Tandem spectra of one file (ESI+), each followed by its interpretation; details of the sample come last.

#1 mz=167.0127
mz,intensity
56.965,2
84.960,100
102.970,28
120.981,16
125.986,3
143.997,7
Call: Reads as inorganic or metal-containing ion. Observed at 6.9 min.

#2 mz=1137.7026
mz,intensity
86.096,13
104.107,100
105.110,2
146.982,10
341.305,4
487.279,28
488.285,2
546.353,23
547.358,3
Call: Low-mass fragments fit 104.107 C5H14NO+, 86.096 C5H12N+. Possible markers: 104.107 (choline). Observed at 6.9 min.

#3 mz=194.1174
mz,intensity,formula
58.066,17,C3H8N+
89.060,1,
107.049,3,C7H7O+ (C4H9NO lost)
135.044,53,C8H7O2+ (C3H9N lost)
136.047,2,
194.118,100,C11H16NO2+ (precursor)
Call: Tentatively (4-carboxyphenyl)methyl-trimethylazanium, C[N+](C)(C)Cc1ccc(C(=O)O)cc1 (C11H16NO2, [M]+). Observed at 6.9 min.
Candidates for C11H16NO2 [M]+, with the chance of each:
- (4-carboxyphenyl)methyl-trimethylazanium, C[N+](C)(C)Cc1ccc(C(=O)O)cc1: 0.58
- (3-carboxyphenyl)methyl-trimethylazanium, C[N+](C)(C)Cc1cccc(C(=O)O)c1: 0.06
- other: 0.36

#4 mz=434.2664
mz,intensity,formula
67.055,16,C5H7+
69.070,6,C5H9+
81.070,28,C6H9+
83.086,8,C6H11+
93.070,8,C7H9+
95.085,29,C7H11+
98.984,26,H4O4P+
107.086,7,C8H11+
109.101,19,C8H13+
121.101,10,C9H13+
123.117,10,C9H15+
133.101,7,C10H13+
135.117,7,C10H15+
137.133,6,C10H17+
147.117,5,C11H15+
149.133,7,C11H17+
151.148,7,C11H19+
155.010,100,C3H8O5P+
161.133,7,C12H17+
163.148,6,C12H19+
245.226,20,C18H29+
263.237,43,C18H31O+
Call: Ion formula probably C21H41NO6P+. Observed at 6.8 min.
Candidates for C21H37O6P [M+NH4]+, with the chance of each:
- CPA(18:2(9Z,12Z)/0:0), CCCCCC=CCC=CCCCCCCCC(=O)OCC1COP(=O)(O)O1: 0.44
- other: 0.56

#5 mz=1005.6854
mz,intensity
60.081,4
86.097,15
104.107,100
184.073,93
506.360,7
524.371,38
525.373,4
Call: Low-mass fragments fit 104.107 C5H14NO+, 86.097 C5H12N+. Possible markers: 104.107 (choline). Observed at 6.9 min.

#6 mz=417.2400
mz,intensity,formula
67.055,13,C5H7+
81.070,33,C6H9+
83.086,6,C6H11+
93.070,6,C7H9+
95.086,33,C7H11+
98.984,29,H4O4P+
107.086,6,C8H11+
109.101,21,C8H13+
121.101,10,C9H13+
123.117,11,C9H15+
135.117,7,C10H15+
137.133,8,C10H17+
147.117,5,C11H15+
149.133,7,C11H17+
151.148,7,C11H19+
155.010,100,C3H8O5P+
161.132,7,C12H17+
163.148,7,C12H19+
175.147,5,C13H19+
245.226,18,C18H29+
263.237,46,C18H31O+
264.240,6,
Call: Ion formula probably C21H38O6P+. Observed at 6.8 min.
Candidates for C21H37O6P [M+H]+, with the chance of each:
- CPA(18:2(9Z,12Z)/0:0), CCCCCC=CCC=CCCCCCCCC(=O)OCC1COP(=O)(O)O1: 0.43
- other: 0.57

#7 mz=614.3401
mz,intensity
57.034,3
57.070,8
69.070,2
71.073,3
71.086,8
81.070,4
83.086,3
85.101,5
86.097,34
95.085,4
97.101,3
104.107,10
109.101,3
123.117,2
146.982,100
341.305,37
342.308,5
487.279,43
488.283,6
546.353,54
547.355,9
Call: Low-mass fragments fit 104.107 C5H14NO+, 86.097 C5H12N+, 71.086 C5H11+, 57.070 C4H9+. Possible markers: 86.097 (leucine or isoleucine immonium). Observed at 6.8 min.

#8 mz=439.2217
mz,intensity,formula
54.000,1,
85.899,1,
90.977,1,
176.992,25,C3H7NaO5P+
244.193,1,
341.084,1,
439.222,100,C21H37NaO6P+ (precursor)
Call: Ion formula probably C21H37NaO6P+. Observed at 6.8 min.
Candidates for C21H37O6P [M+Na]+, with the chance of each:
- CPA(18:2(9Z,12Z)/0:0), CCCCCC=CCC=CCCCCCCCC(=O)OCC1COP(=O)(O)O1: 0.16
- other: 0.84

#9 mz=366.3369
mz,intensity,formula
55.055,7,C4H7+
57.070,3,
60.081,3,
67.055,26,C5H7+
69.070,15,C5H9+
79.054,4,
81.070,34,C6H9+
83.086,8,C6H11+
89.060,5,
90.976,3,
93.070,5,C7H9+
95.086,32,C7H11+
97.101,4,
107.086,4,C8H11+
109.101,15,C8H13+
121.102,4,C9H13+
123.117,6,C9H15+
135.116,3,
137.133,3,
307.263,100,C20H35O2+ (C3H9N lost)
308.266,12,
366.337,82,C23H44NO2+ (precursor)
Call: Tentatively the lipid FA 18:2 ester of choline (C23H44NO2, [M]+). Observed at 6.8 min.

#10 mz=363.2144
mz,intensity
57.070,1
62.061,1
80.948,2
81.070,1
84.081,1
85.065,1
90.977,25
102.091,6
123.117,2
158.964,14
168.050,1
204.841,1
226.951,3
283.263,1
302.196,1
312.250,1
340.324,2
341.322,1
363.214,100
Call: Ion formula probably C19H32NaO5+. Another ion of the same compound would help confirm this. Observed at 6.8 min.

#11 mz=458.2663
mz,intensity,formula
67.055,36,C5H7+
81.070,44,C6H9+
91.054,42,C7H7+
93.070,34,C7H9+
95.085,50,C7H11+
98.984,62,
105.070,56,C8H9+
107.086,33,C8H11+
119.086,58,C9H11+
121.101,45,C9H13+
131.086,47,C10H11+
133.101,61,C10H13+
145.101,33,C11H13+
147.117,37,C11H15+
155.010,100,
171.117,34,C13H15+
175.148,33,C13H19+
185.133,37,C14H17+
189.164,37,C14H21+
203.179,48,C15H23+
269.226,76,C20H29+
287.237,99,C20H31O+
Call: Ion formula probably C25H36N3O5+. This spectrum alone may not be enough to confirm it. Observed at 6.8 min.

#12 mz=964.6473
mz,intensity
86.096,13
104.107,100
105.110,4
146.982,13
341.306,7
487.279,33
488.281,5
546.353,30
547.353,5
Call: Ion formula probably C46H97N2O14P2+. What was isolated is the M+1 isotope of that ion. Observed at 6.9 min.

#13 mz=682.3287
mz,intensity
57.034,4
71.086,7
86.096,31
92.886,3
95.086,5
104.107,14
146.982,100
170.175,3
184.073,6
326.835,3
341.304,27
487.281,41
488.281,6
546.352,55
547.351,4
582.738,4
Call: Low-mass fragments fit 104.107 C5H14NO+, 86.096 C5H12N+, 71.086 C5H11+. Observed at 6.8 min.

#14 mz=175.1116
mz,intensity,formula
72.081,3,
84.960,2,
87.044,7,
92.950,6,
119.049,100,C8H7O+ (C4H8 lost)
130.039,3,
132.036,5,
175.112,37,C12H15O+ (precursor)
Call: Ion formula probably C12H15O+. Possibly formed in the source. Observed at 6.9 min.

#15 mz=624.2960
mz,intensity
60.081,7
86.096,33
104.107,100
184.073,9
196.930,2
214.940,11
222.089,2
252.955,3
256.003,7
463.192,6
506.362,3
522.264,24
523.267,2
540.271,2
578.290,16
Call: Neutral losses: CH2O2 to 578.290. Low-mass fragments fit 104.107 C5H14NO+, 86.096 C5H12N+, 60.081 C3H10N+. Possible markers: 104.107 (choline). Observed at 7.0 min.

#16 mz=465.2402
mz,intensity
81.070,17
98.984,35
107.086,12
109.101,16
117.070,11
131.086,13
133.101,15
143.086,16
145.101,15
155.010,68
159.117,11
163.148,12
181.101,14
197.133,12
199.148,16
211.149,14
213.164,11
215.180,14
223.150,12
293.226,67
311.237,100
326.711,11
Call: Low-mass fragments fit 163.148 C12H19+, 159.117 C12H15+, 145.101 C11H13+, 143.086 C11H11+, 133.101 C10H13+, 117.070 C9H9+, 109.101 C8H13+, 107.086 C8H11+, 81.070 C6H9+. Observed at 6.8 min.

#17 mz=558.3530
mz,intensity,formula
80.021,3,
81.095,3,
86.097,15,C5H12N+
104.107,100,C5H14NO+
140.068,15,C5H11NNaO2+
146.982,20,C2H5NaO4P+
149.807,3,
325.827,4,
499.280,40,C24H45NaO7P+ (C3H9N lost)
558.354,5,C27H54NNaO7P+ (precursor)
Call: Tentatively the lipid LPC 19:1 (C27H54NO7P, [M+Na]+). Observed at 6.8 min.

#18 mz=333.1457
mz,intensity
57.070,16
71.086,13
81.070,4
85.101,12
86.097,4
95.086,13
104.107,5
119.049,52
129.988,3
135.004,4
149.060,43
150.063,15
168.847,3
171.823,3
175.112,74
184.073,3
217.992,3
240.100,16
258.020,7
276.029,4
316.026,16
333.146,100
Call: Formula candidates: C17H21N2O5+ (79% of fragment height). Low-mass fragments fit 104.107 C5H14NO+, 95.086 C7H11+, 85.101 C6H13+, 81.070 C6H9+, 71.086 C5H11+, 57.070 C4H9+. Observed at 6.9 min.

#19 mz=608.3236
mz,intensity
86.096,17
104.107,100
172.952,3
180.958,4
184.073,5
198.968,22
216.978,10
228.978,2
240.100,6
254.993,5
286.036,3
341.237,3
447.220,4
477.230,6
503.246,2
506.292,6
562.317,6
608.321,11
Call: Low-mass fragments fit 104.107 C5H14NO+, 86.096 C5H12N+. Possible markers: 104.107 (choline). Observed at 6.8 min.

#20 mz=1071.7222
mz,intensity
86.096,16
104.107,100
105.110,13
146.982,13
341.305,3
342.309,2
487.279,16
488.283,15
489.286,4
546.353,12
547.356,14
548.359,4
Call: The ion is C52H108N2NaO14P2+. What was isolated is the M+2 isotope of that ion. Observed at 6.9 min.

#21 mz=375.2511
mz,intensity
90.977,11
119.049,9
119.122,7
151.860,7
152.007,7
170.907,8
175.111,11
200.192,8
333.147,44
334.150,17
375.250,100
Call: Ion formula probably C21H36NaO4+. Another ion of the same compound would help confirm this. Observed at 6.9 min.

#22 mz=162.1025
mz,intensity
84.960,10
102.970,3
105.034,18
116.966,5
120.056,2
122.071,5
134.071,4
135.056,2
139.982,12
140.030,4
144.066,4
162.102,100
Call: The ion is C9H12N3+. This scan alone may not settle the call. Observed at 6.8 min.
